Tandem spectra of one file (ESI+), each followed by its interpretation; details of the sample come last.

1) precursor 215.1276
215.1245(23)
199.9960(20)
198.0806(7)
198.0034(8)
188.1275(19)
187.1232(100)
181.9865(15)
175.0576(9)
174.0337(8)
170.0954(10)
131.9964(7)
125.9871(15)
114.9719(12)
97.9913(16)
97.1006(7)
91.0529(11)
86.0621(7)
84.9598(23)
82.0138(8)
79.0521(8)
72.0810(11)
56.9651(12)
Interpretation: Ion formula probably C11H19O4+. This spectrum alone may not be enough to confirm it. Some main peaks are unassigned, so the spectrum may be mixed. Observed at 13.0 min.

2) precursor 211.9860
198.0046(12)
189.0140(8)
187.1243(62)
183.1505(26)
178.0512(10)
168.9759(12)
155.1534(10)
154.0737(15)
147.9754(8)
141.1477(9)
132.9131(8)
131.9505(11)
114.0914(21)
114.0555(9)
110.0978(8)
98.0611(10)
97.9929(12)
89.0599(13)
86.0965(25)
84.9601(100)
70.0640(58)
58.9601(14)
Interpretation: No formula scored well. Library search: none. Observed at 13.9 min.

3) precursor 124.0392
124.0394(92) "C6H6NO2+ precursor"
117.9589(8)
112.0396(7)
105.0698(14)
105.0448(6)
99.9467(9)
99.0018(9)
97.9906(8)
96.0440(24) "C5H6NO+ loss of CO"
94.0666(9)
85.0855(8)
84.9594(100)
81.0720(7)
81.0533(12)
80.9936(14)
80.0496(78) "C5H6N+ loss of CO2"
79.0539(9)
78.9998(9)
78.0342(73) "C5H4N+ loss of CH2O2"
72.9368(8)
62.9816(14)
60.9854(11)
Interpretation: Likely formula C6H5NO2 ([M+H]+, ion C6H6NO2+). Observed at 15.1 min.
Possible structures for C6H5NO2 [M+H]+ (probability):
- 0.18 nicotinic acid, O=C(O)c1cccnc1
- 0.82 other

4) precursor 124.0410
124.0402(55) "C6H6NO2+ precursor"
122.0992(8)
122.0203(17)
118.9944(7)
111.0423(4)
105.0690(9)
105.0456(8)
102.9712(5)
99.0028(8)
96.0455(16) "C5H6NO+ loss of CO"
85.0658(4)
84.9594(100)
82.0143(8)
81.0531(6)
81.0464(4)
80.9934(8)
80.0491(97) "C5H6N+ loss of CO2"
79.0548(5)
78.0337(72) "C5H4N+ loss of CH2O2"
64.9774(8)
60.9871(11)
60.0528(5)
Interpretation: Likely formula C6H5NO2 ([M+H]+, ion C6H6NO2+). Observed at 14.3 min.

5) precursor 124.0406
124.0400(80) "C6H6NO2+ precursor"
122.0963(12)
122.0201(13)
114.9732(8)
106.0039(8)
105.0705(12)
105.0437(8)
99.9479(11)
99.0078(5)
96.0443(34) "C5H6NO+ loss of CO"
84.9598(90)
80.9921(15)
80.0498(100) "C5H6N+ loss of CO2"
79.0383(9)
78.9843(6)
78.0337(48) "C5H4N+ loss of CH2O2"
70.0653(5)
60.9880(5)
60.0453(5)
57.9339(9)
56.9640(5)
55.9348(10)
Interpretation: Likely formula C6H5NO2 ([M+H]+, ion C6H6NO2+). Observed at 12.8 min.

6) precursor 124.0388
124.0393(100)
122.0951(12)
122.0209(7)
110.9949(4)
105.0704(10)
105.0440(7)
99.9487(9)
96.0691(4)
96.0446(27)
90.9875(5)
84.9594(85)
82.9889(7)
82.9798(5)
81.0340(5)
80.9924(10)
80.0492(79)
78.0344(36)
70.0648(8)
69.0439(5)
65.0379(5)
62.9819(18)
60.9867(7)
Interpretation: Likely formula C6H5NO2 ([M+H]+, ion C6H6NO2+). Observed at 12.9 min.

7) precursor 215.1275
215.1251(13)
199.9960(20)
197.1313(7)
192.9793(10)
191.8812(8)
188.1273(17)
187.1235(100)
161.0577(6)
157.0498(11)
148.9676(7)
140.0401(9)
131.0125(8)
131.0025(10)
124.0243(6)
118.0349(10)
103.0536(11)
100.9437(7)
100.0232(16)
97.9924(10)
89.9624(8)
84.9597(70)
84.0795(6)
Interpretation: No formula scored well. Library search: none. Observed at 13.3 min.

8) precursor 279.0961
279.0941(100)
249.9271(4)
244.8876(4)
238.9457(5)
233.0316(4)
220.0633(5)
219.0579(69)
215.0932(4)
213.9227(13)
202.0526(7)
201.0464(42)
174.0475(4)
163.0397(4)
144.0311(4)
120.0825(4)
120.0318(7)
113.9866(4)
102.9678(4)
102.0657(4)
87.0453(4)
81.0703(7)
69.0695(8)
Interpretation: By mass alone: 102.0657 C3H8N3O+, 81.0703 C6H9+, 69.0695 C5H9+. No formula scored well. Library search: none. Observed at 15.7 min.

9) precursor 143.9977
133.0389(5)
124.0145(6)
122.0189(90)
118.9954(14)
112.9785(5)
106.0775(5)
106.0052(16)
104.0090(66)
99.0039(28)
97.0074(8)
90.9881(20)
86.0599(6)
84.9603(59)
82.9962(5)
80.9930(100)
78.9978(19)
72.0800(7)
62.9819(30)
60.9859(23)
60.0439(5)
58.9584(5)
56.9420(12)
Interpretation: No formula scored well. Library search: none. Observed at 13.0 min.

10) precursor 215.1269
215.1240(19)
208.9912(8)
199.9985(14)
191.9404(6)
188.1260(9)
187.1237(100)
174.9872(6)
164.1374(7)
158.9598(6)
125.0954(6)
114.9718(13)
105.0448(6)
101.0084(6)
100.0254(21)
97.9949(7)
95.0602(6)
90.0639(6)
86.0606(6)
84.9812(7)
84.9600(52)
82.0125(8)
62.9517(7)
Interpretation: By mass alone: 105.0448 C6H5N2+, 95.0602 C5H7N2+. No formula scored well. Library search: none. Observed at 13.4 min.

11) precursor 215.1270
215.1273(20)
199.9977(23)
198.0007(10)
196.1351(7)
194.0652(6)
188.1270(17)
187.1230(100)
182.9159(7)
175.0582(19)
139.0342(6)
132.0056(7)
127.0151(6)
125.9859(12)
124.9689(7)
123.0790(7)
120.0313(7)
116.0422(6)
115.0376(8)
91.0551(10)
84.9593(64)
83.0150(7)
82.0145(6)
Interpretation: No formula scored well. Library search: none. Observed at 13.3 min.

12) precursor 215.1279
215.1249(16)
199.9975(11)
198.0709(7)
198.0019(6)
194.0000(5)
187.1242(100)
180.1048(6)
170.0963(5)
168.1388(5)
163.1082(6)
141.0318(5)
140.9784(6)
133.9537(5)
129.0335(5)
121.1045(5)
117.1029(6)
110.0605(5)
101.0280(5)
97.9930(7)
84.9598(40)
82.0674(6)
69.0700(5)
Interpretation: By mass alone: 170.0963 C12H12N+. No formula scored well. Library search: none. Observed at 13.0 min.

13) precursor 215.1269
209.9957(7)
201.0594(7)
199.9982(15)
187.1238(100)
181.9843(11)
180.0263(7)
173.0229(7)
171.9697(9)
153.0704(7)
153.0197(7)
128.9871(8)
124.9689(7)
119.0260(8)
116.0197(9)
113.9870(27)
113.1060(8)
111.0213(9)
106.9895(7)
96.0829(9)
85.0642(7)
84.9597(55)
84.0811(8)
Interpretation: By mass alone: 84.0811 C5H10N+. No formula scored well. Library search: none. Observed at 13.3 min.

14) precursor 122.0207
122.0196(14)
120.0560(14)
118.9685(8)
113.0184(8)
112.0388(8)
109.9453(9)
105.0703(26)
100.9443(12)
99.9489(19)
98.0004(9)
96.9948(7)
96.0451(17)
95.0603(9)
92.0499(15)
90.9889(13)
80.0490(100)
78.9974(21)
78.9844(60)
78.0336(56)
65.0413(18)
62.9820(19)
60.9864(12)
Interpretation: No formula scored well. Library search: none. Observed at 13.3 min.

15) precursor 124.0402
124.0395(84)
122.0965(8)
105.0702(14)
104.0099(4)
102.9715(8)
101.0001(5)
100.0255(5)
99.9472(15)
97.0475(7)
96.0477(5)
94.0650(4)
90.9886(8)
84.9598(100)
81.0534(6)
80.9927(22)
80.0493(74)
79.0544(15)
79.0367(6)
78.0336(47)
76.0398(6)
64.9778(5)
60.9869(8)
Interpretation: Likely formula C6H5NO2 ([M+H]+, ion C6H6NO2+). Observed at 13.5 min.

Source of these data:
MS platform: maXis
Study design: Paired omics dataset of Pseudomonas, Streptomyces and Nocardia strains grown in different media, with medium controls and blanks. Metabolites were profiled by LC-MS for molecular networking.
Run type: blank
Title: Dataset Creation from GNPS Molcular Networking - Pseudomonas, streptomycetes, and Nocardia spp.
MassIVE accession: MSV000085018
